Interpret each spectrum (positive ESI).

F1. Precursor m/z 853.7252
67.0543 2 C5H7+
69.0699 2 C5H9+
71.0856 1 C5H11+
81.0699 2 C6H9+
83.0855 2 C6H11+
95.0855 3 C7H11+
571.4698 1 C35H64NaO4+
597.4853 2 C37H66NaO4+
599.5007 2 C37H68NaO4+
853.7259 100 precursor
Interpretation: C53H98NaO6+; most likely C53H98O6 as [M+Na]+. No structure assigned. (p = 0.74).

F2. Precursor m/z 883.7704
67.0543 2 C5H7+
69.0700 2 C5H9+
71.0856 2 C5H11+
81.0699 2 C6H9+
83.0856 2 C6H11+
95.0856 3 C7H11+
97.1012 1 C7H13+
599.5012 2 C37H68NaO4+
627.5323 2 C39H72NaO4+
883.7738 100 precursor
Interpretation: C55H104NaO6+; most likely C55H104O6 as [M+Na]+. No structure assigned. Class: Glycerolipids. (p = 0.84).

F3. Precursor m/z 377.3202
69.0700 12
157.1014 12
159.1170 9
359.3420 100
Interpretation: The ion is C28H41+. A better scan would help confirm this.

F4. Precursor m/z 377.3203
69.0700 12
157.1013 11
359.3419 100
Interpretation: The ion is C28H41+. A better scan would help confirm this.

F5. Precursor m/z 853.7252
67.0544 2 C5H7+
69.0699 2 C5H9+
71.0855 1 C5H11+
81.0699 2 C6H9+
83.0855 2 C6H11+
95.0855 2 C7H11+
571.4703 1
597.4850 2 C37H66NaO4+
599.5010 3 C37H68NaO4+
853.7258 100 precursor
Interpretation: C53H98NaO6+; most likely C53H98O6 as [M+Na]+. No structure assigned. Class: Glycerolipids. (p = 0.74).

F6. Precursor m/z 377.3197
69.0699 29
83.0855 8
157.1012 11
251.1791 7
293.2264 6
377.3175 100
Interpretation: Formula candidates: C28H41+, score 0.90. Under C28H41+: peaks explained: 293.2264 C22H29+, 251.1791 C19H23+, 157.1012 C12H13+, 83.0855 C6H11+, 69.0699 C5H9+.

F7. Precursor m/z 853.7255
67.0543 2 C5H7+
69.0699 3 C5H9+
71.0856 2 C5H11+
81.0699 3 C6H9+
83.0855 2 C6H11+
95.0855 3 C7H11+
97.1012 2 C7H13+
597.4849 2 C37H66NaO4+
599.5007 3 C37H68NaO4+
853.7258 100 precursor
Interpretation: C53H98NaO6+; most likely C53H98O6 as [M+Na]+. No structure assigned. Class: Glycerolipids. (p = 0.74).

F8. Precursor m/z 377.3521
57.0701 18 C4H9+
69.0700 100 C5H9+
81.0699 16 C6H9+
83.0855 30 C6H11+
125.1325 22 C9H17+
153.1023 22 C8H13N2O+
251.1795 31
253.1950 22
293.2263 24
359.3419 52 C24H43N2+ (H2O lost)
Interpretation: The ion is C24H45N2O+. A better scan would help confirm this. (p = 0.93).
Possible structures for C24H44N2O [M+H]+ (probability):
CCCCCCC(O)CC=CCCCCCCCC1=NC2CCCCC2N1 (0.29)
none of these (0.71)

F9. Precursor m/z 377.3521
69.0700 97 C5H9+
157.1012 100 C12H13+
159.1168 71 C12H15+
359.3416 85 C24H43N2+ (H2O lost)
Interpretation: C24H45N2O+; most likely C24H44N2O as [M+H]+. No structure assigned. (p = 0.75).
Possible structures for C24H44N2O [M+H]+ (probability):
CCCCCCC(O)CC=CCCCCCCCC1=NC2CCCCC2N1 (0.36)
none of these (0.64)

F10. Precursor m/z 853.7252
67.0543 2 C5H7+
69.0699 3 C5H9+
81.0699 3 C6H9+
83.0855 2 C6H11+
95.0855 3 C7H11+
97.1012 1 C7H13+
571.4698 1 C35H64NaO4+
597.4852 2 C37H66NaO4+
599.5005 3 C37H68NaO4+
853.7256 100 precursor
Interpretation: C53H98NaO6+; most likely C53H98O6 as [M+Na]+. No structure assigned. (p = 0.74).

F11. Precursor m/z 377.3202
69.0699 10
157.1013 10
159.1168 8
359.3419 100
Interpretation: The ion is C28H41+. A better scan would help confirm this.

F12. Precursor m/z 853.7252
67.0543 2 C5H7+
69.0699 3 C5H9+
71.0855 1 C5H11+
81.0698 3 C6H9+
83.0854 2 C6H11+
95.0855 3 C7H11+
571.4691 1 C35H64NaO4+
597.4848 2 C37H66NaO4+
599.5000 3 C37H68NaO4+
853.7254 100 precursor
Interpretation: C53H98NaO6+; most likely C53H98O6 as [M+Na]+. No structure assigned. Class: Glycerolipids. (p = 0.73).

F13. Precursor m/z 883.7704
69.0700 2 C5H9+
81.0700 2 C6H9+
95.0856 2 C7H11+
823.6766 2
883.7751 100 precursor
Interpretation: Tentatively the lipid HexCer 46:2;O2 (C52H99NO8, [M+NH4]+). (p = 0.64).

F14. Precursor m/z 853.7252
67.0543 2 C5H7+
69.0699 2 C5H9+
81.0699 2 C6H9+
83.0855 2 C6H11+
95.0855 2 C7H11+
121.1012 1 C9H13+
571.4699 1 C35H64NaO4+
597.4858 2 C37H66NaO4+
599.5004 2 C37H68NaO4+
853.7251 100 precursor
Interpretation: C53H98NaO6+; most likely C53H98O6 as [M+Na]+. No structure assigned. Class: Glycerolipids. (p = 0.72).

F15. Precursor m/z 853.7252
67.0544 2 C5H7+
69.0700 2 C5H9+
71.0856 1 C5H11+
81.0699 2 C6H9+
83.0856 2 C6H11+
95.0855 2 C7H11+
571.4702 1
597.4857 2 C37H66NaO4+
599.5004 3 C37H68NaO4+
853.7257 100 precursor
Interpretation: C53H98NaO6+; most likely C53H98O6 as [M+Na]+. No structure assigned. Class: Glycerolipids. (p = 0.73).
